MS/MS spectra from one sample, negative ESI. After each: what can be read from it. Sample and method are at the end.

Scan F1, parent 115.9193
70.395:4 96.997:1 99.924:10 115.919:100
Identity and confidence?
Likely inorganic or metal-containing ion. This scan alone may not settle the call. (p = 0.78). Observed at 296 s. Collision energy 21.5.

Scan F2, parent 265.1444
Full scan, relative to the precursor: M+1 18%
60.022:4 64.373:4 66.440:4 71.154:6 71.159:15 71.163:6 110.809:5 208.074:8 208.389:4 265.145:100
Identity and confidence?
Composition C15H21O4-; not identified further. This scan alone may not settle the call. Observed at 296 s. Collision energy 21.5.

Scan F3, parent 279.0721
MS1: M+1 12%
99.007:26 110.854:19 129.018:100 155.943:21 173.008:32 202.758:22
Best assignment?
Composition C10H15O9-; not identified further. This scan alone may not settle the call. Observed at 293 s. Collision energy 21.5.

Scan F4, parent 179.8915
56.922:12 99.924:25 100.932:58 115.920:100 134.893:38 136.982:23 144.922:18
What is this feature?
Likely inorganic or metal-containing ion. (p = 0.80). Observed at 300 s. Collision energy 21.5.

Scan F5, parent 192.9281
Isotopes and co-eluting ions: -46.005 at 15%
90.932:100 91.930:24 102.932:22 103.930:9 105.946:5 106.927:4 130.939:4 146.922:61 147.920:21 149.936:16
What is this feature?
Likely inorganic or metal-containing ion. (p = 0.80). Observed at 300 s. Collision energy 21.5.

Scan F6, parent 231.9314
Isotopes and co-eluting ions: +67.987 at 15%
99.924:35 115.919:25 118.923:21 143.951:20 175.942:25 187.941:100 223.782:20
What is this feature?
Likely inorganic or metal-containing ion. (p = 0.80). Observed at 294 s. Collision energy 21.5.

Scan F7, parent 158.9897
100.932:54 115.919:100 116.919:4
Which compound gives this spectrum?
Likely inorganic or metal-containing ion. (p = 0.80) The spectrum may be mixed. Observed at 298 s. Collision energy 21.5.

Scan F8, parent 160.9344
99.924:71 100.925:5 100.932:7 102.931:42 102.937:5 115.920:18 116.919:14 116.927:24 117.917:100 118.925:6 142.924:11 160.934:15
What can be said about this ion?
Likely inorganic or metal-containing ion. (p = 0.80) The spectrum may be mixed. Observed at 295 s. Collision energy 21.5.

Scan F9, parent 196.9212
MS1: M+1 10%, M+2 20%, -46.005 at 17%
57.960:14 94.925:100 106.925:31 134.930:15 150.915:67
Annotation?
Likely inorganic or metal-containing ion. This scan alone may not settle the call. (p = 0.78). Observed at 292 s. Collision energy 21.5.

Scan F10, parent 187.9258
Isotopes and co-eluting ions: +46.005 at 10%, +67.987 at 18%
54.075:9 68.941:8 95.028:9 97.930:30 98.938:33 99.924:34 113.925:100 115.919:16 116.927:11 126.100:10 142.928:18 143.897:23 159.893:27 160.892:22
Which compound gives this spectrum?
Likely inorganic or metal-containing ion. (p = 0.80). Observed at 302 s. Collision energy 21.5.

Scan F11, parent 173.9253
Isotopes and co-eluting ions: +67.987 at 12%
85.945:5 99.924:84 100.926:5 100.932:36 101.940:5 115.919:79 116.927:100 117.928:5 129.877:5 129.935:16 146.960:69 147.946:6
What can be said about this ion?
Likely inorganic or metal-containing ion. (p = 0.80). Observed at 301 s. Collision energy 21.5.

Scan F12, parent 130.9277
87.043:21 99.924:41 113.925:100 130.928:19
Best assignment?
Likely inorganic or metal-containing ion. (p = 0.80). Observed at 292 s. Collision energy 21.5.

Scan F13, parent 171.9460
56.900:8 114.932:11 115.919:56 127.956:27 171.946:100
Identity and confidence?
Likely inorganic or metal-containing ion. (p = 0.80). Observed at 297 s. Collision energy 21.5.

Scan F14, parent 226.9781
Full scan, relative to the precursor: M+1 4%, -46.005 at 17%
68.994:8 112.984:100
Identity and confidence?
Likely inorganic or metal-containing ion. (p = 0.65). Observed at 293 s. Collision energy 21.5.

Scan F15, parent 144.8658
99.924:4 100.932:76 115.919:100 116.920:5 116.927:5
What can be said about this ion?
Likely inorganic or metal-containing ion. (p = 0.80) The spectrum may be mixed. Observed at 290 s. Collision energy 21.5.

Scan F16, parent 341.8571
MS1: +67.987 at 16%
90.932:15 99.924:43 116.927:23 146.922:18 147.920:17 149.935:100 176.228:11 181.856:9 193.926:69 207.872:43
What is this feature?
Likely inorganic or metal-containing ion. (p = 0.80). Observed at 290 s. Collision energy 21.5.

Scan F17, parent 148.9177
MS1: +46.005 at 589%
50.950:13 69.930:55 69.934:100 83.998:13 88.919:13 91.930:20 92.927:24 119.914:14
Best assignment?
Likely inorganic or metal-containing ion. (p = 0.65). Observed at 296 s. Collision energy 21.5.

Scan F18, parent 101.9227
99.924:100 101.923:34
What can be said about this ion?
Likely inorganic or metal-containing ion. This scan alone may not settle the call. (p = 0.78) The spectrum may be mixed. Observed at 294 s. Collision energy 21.5.

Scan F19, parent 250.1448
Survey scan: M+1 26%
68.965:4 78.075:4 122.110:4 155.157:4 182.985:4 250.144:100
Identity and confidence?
Likely inorganic or metal-containing ion. This scan alone may not settle the call. (p = 0.78). Observed at 293 s. Collision energy 21.5.

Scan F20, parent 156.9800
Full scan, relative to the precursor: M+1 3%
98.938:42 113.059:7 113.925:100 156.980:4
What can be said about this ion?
Likely inorganic or metal-containing ion. (p = 0.80). Observed at 292 s. Collision energy 21.5.

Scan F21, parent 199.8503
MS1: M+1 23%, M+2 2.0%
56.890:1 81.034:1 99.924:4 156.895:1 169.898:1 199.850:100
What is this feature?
Likely inorganic or metal-containing ion. (p = 0.65). Observed at 302 s. Collision energy 21.5.

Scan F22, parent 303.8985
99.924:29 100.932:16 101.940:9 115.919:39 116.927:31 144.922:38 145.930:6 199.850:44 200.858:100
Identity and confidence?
Likely inorganic or metal-containing ion. (p = 0.80). Observed at 301 s. Collision energy 21.5.

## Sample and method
Source: Solanum lycopersicum
Instrument: Thermo Q Exactive Plus Orbitrap
Extract: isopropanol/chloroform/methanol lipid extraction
Strain: Moneymaker
Method: C30 reversed phase, negative mode
Material: roots
Treatment: hypoxia (48 h waterlogging)
Sample: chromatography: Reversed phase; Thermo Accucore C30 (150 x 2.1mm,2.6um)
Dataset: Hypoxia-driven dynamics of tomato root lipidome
